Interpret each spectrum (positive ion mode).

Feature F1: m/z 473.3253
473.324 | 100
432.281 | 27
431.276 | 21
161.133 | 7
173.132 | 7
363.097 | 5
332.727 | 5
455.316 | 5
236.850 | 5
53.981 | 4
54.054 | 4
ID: Ion formula probably C27H46NaO5+. A better scan would help confirm this. Elutes at 4.4 min.

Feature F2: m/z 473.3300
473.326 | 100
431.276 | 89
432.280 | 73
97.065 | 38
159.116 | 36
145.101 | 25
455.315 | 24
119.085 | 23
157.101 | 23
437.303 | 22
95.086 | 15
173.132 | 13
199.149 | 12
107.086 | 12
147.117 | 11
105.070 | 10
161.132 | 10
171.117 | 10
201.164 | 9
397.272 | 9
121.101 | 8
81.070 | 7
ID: Small ions: 173.132 C13H17+, 171.117 C13H15+, 161.132 C12H17+, 159.116 C12H15+, 157.101 C12H13+, 147.117 C11H15+, 145.101 C11H13+, 121.101 C9H13+, 119.085 C9H11+, 107.086 C8H11+, 105.070 C8H9+, 97.065 C6H9O+, 95.086 C7H11+, 81.070 C6H9+. Elutes at 4.7 min.

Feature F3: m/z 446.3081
75.027 | 100 "C3H7S+"
405.170 | 36
446.308 | 34 "precursor"
92.053 | 28 "C3H10NS+"
387.163 | 15
428.185 | 14
423.185 | 13
337.254 | 10 "C24H33O+ (C3H11NOS lost)"
159.117 | 8 "C12H15+"
119.085 | 8 "C9H11+"
209.990 | 8
95.085 | 7 "C7H11+"
78.873 | 7
ID: Ion formula probably C27H44NO2S+. A better scan would help confirm this. (p = 0.70). Elutes at 4.8 min.
Ranked candidates: CSCCNC(=O)CCC(C)C1CCC2C3C(O)C(O)C4CC(O)CCC4(C)C3CCC12C as [M+H-2H2O]+ (0.11); CSCCNC(=O)CCC(C)C1CCC2C3C(O)CC4CC(=O)CCC4(C)C3CCC12C as [M+H-H2O]+ (in silico) (0.04); none of these (0.85)

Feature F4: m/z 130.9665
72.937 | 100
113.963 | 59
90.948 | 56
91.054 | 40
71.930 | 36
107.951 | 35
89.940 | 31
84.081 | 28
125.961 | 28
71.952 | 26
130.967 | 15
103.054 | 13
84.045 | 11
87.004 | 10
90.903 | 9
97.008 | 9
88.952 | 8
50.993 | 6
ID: Reads as inorganic or metal-containing ion. (p = 0.80). Elutes at 3.7 min.

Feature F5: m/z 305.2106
180.102 | 100
287.199 | 92 "C19H27O2+ (H2O lost)"
305.211 | 64 "precursor"
245.190 | 38 "C17H25O+ (C2H4O2 lost)"
269.190 | 18 "C19H25O+ (2 H2O lost)"
95.085 | 17 "C7H11+"
107.086 | 13 "C8H11+ (C11H18O3 lost)"
227.179 | 12 "C17H23+ (C2H6O3 lost)"
135.128 | 10
241.195 | 10 "C18H25+ (CH2O2 + H2O lost)"
81.070 | 10 "C6H9+"
133.102 | 9 "C10H13+ (C9H16O3 lost)"
243.174 | 9 "C17H23O+ (C2H6O2 lost)"
119.086 | 8 "C9H11+ (C10H18O3 lost)"
51.997 | 7
173.131 | 7
121.065 | 7 "C8H9O+ (C11H20O2 lost)"
ID: Ion C19H29O3+, likely [M+H]+ of C19H28O3; structure open. (p = 0.91). Elutes at 4.2 min.

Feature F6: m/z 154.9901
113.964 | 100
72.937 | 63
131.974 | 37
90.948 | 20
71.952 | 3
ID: Reads as inorganic or metal-containing ion. (p = 0.80). Elutes at 4.9 min.

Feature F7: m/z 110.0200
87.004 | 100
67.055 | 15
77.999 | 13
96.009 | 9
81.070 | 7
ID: Not annotated. Elutes at 4.7 min.

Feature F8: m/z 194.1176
194.117 | 100 "precursor"
135.044 | 58 "C8H7O2+ (C3H9N lost)"
71.952 | 22
58.066 | 20 "C3H8N+ (C8H8O2 lost)"
130.989 | 12
111.968 | 9
112.978 | 7
107.050 | 2
ID: Ion C11H16NO2+, likely [M]+ of C11H16NO2; structure open. (p = 0.81). Elutes at 3.9 min.
Ranked candidates for C11H16NO2 [M]+: (4-carboxyphenyl)methyl-trimethylazanium, C[N+](C)(C)Cc1ccc(C(=O)O)cc1 (0.48); (3-carboxyphenyl)methyl-trimethylazanium, C[N+](C)(C)Cc1cccc(C(=O)O)c1 (0.03); none of these (0.49)

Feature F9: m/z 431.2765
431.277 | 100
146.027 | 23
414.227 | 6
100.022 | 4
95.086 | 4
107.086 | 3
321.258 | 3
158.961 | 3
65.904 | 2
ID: Ion formula probably C24H40NaO5+. A better scan would help confirm this. Elutes at 4.4 min.

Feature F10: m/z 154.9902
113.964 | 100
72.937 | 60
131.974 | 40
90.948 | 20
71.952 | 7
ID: Reads as inorganic or metal-containing ion. (p = 0.80). Elutes at 4.4 min.

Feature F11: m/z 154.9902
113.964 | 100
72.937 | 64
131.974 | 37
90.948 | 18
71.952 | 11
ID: Reads as inorganic or metal-containing ion. (p = 0.80). Elutes at 4.0 min.

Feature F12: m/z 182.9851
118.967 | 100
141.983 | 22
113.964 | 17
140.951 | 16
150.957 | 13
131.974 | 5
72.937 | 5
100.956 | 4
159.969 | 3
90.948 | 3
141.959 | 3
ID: Reads as inorganic or metal-containing ion. (p = 0.80). Elutes at 4.8 min.

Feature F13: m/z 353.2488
353.248 | 100 "precursor"
335.235 | 23
157.101 | 13 "C12H13+ (C12H20O2 lost)"
159.117 | 10 "C12H15+ (C12H18O2 lost)"
211.148 | 10 "C16H19+ (C8H14O2 lost)"
95.086 | 6 "C7H11+"
105.070 | 6 "C8H9+"
93.070 | 5 "C7H9+"
145.102 | 5 "C11H13+"
119.086 | 5 "C9H11+"
131.086 | 4 "C10H11+"
107.086 | 4 "C8H11+"
171.116 | 4 "C13H15+ (C11H18O2 lost)"
173.133 | 4 "C13H17+ (C11H16O2 lost)"
225.164 | 4 "C17H21+ (C7H12O2 lost)"
81.070 | 4 "C6H9+"
101.060 | 4 "C5H9O2+"
311.200 | 3 "C21H27O2+ (C3H6 lost)"
183.117 | 3 "C14H15+ (C10H18O2 lost)"
128.052 | 3
197.132 | 3 "C15H17+ (C9H16O2 lost)"
297.186 | 3 "C20H25O2+ (C4H8 lost)"
ID: Ion formula C24H33O2+; adduct and structure open. Likely class: Steroids and steroid derivatives. (p = 0.99). Elutes at 3.9 min.

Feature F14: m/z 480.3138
480.313 | 100 "precursor"
307.241 | 98
75.026 | 90 "C3H7S+"
335.236 | 73 "C24H31O+ (C3H15NO3S lost)"
325.252 | 56 "C23H33O+ (C4H13NO3S lost)"
95.086 | 44 "C7H11+"
147.117 | 34 "C11H15+"
157.101 | 33 "C12H13+"
109.101 | 31 "C8H13+"
159.117 | 30 "C12H15+"
107.086 | 30 "C8H11+"
353.247 | 30 "C24H33O2+ (C3H13NO2S lost)"
81.070 | 27 "C6H9+"
209.133 | 27 "C16H17+"
199.148 | 25 "C15H19+"
145.101 | 25 "C11H13+"
124.043 | 24 "C3H10NO2S+"
317.225 | 23 "C24H29+ (C3H17NO4S lost)"
462.304 | 22 "C27H44NO3S+ (H2O lost)"
213.163 | 21 "C16H21+"
121.101 | 21 "C9H13+"
131.085 | 20 "C10H11+"
ID: Ion C27H46NO4S+, likely [M+H]+ of C27H45NO4S; structure open. Likely class: Steroids and steroid derivatives. (p = 0.95). Elutes at 4.7 min.
Ranked candidates for C27H45NO4S [M+H]+: CSCCNC(=O)C=CC(C)C1CCC2C3C(O)C(O)C4CC(O)CCC4(C)C3CCC12C (in silico) (0.11); CSCCNC(=O)CC=C(C)C1CCC2C3C(O)CC4CC(O)CCC4(C)C3CC(O)C12C (in silico) (0.04); none of these (0.85)

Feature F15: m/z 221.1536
161.133 | 100 "C12H17+ (C2H4O2 lost)"
221.153 | 73 "precursor"
156.970 | 47
107.086 | 42 "C8H11+ (C6H10O2 lost)"
203.144 | 34 "C14H19O+ (H2O lost)"
175.148 | 24 "C13H19+ (CH2O2 lost)"
119.085 | 21 "C9H11+ (C5H10O2 lost)"
185.133 | 20 "C14H17+ (2 H2O lost)"
93.070 | 19 "C7H9+ (C7H12O2 lost)"
81.070 | 17 "C6H9+ (C8H12O2 lost)"
159.117 | 17 "C12H15+ (C2H6O2 lost)"
105.070 | 17 "C8H9+ (C6H12O2 lost)"
138.959 | 15
121.101 | 14 "C9H13+ (C5H8O2 lost)"
95.085 | 12 "C7H11+ (C7H10O2 lost)"
133.101 | 11 "C10H13+ (C4H8O2 lost)"
205.123 | 10 "C13H17O2+ (CH4 lost)"
165.091 | 7 "C10H13O2+ (C4H8 lost)"
143.086 | 6 "C11H11+ (C3H10O2 lost)"
85.065 | 6 "C5H9O+ (C9H12O lost)"
162.136 | 6
113.964 | 6
ID: Ion C14H21O2+, likely [M+H]+ of C14H20O2; structure open. (p = 0.85). Elutes at 5.0 min.

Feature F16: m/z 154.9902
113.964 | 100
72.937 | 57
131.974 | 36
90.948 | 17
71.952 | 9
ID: Reads as inorganic or metal-containing ion. (p = 0.80). Elutes at 4.2 min.

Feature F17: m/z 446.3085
75.026 | 100 "C3H7S+"
446.305 | 44 "precursor"
92.053 | 13 "C3H10NS+"
103.032 | 6
73.051 | 5
ID: [M+H]+ of C27H43NO2S; best candidate, uncertain: COC12CCC(c3ccoc3)C1(C)CCC1C2CCC2CC(SCCCN)CCC21C. (p = 0.51). Elutes at 5.0 min.
Ranked candidates for C27H43NO2S [M+H]+: COC12CCC(c3ccoc3)C1(C)CCC1C2CCC2CC(SCCCN)CCC21C (0.51); CNC(C)CSC1CCC2(C)C(CCC3C2CCC2(C)C(C4=CC(=O)OC4)CCC32)C1 (0.07); none of these (0.42)

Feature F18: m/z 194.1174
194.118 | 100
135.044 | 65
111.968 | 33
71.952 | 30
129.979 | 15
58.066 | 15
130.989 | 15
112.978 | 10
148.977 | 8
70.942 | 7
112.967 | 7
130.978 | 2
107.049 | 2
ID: Ion C11H16NO2+, likely [M]+ of C11H16NO2; structure open. Elutes at 4.9 min.

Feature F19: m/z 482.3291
108.048 | 100 "C3H10NOS+"
446.307 | 50 "C27H44NO2S+ (2 H2O lost)"
382.310 | 35 "C26H40NO+ (CH8O3S lost)"
400.320 | 24 "C26H42NO2+ (CH6O2S lost)"
98.060 | 12 "C5H8NO+"
339.269 | 12 "C24H35O+ (C3H13NO3S lost)"
418.332 | 11 "C26H44NO3+ (CH4OS lost)"
464.324 | 10
75.027 | 7 "C3H7S+"
478.107 | 7
178.026 | 6
121.101 | 6 "C9H13+"
90.038 | 5 "C3H8NS+"
ID: [M+H]+ of C27H47NO4S; a weak lead is CC(CCC(=O)NCCS(C)=O)C1CCC2C3C(O)CC4CC(O)CCC4(C)C3CCC12C or something close to it. Likely class: Steroids and steroid derivatives. (p = 0.50). Elutes at 4.4 min.
Ranked candidates for C27H47NO4S [M+H]+: CC(CCC(=O)NCCS(C)=O)C1CCC2C3C(O)CC4CC(O)CCC4(C)C3CCC12C (0.22); CC(CCC(=O)NCCS(C)=O)C1CCC2C3CCC4CC(O)CCC4(C)C3CC(O)C12C (0.15); CC(CCC(=O)NCCS(C)=O)C1CCC2C3CC(O)C4CC(O)CCC4(C)C3CCC12C (in silico) (0.04); none of these (0.59)

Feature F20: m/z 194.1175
194.118 | 100 "precursor"
135.044 | 60 "C8H7O2+ (C3H9N lost)"
71.952 | 25
58.066 | 20 "C3H8N+ (C8H8O2 lost)"
111.968 | 13
112.979 | 12
130.989 | 10
133.101 | 7 "C10H13+ (CH3NO2 lost)"
129.979 | 4
136.047 | 2
107.049 | 2
70.942 | 2
ID: Ion C11H16NO2+, likely [M]+ of C11H16NO2; structure open. (p = 0.81). Elutes at 4.4 min.
Ranked candidates for C11H16NO2 [M]+: (4-carboxyphenyl)methyl-trimethylazanium, C[N+](C)(C)Cc1ccc(C(=O)O)cc1 (0.48); (3-carboxyphenyl)methyl-trimethylazanium, C[N+](C)(C)Cc1cccc(C(=O)O)c1 (0.03); none of these (0.49)

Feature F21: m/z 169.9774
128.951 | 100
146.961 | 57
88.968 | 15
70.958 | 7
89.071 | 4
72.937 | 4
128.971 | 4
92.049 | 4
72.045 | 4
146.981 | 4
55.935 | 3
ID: Reads as inorganic or metal-containing ion. (p = 0.80). Elutes at 3.8 min.

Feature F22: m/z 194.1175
194.117 | 100 "precursor"
135.044 | 63 "C8H7O2+ (C3H9N lost)"
71.952 | 30
58.065 | 19 "C3H8N+ (C8H8O2 lost)"
130.989 | 12
112.978 | 9
111.968 | 9
107.049 | 5 "C7H7O+ (C4H9NO lost)"
129.979 | 5
136.047 | 4
ID: Ion C11H16NO2+, likely [M]+ of C11H16NO2; structure open. (p = 0.81). Elutes at 4.2 min.
Ranked candidates for C11H16NO2 [M]+: (4-carboxyphenyl)methyl-trimethylazanium, C[N+](C)(C)Cc1ccc(C(=O)O)cc1 (0.48); (3-carboxyphenyl)methyl-trimethylazanium, C[N+](C)(C)Cc1cccc(C(=O)O)c1 (0.03); none of these (0.49)

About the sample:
Organism or sample type: Rattus norvegicus
MS platform: Q Exactive
This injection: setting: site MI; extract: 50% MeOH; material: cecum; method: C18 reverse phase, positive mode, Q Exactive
Title: CMI - SEED - Cecum Metabolomics
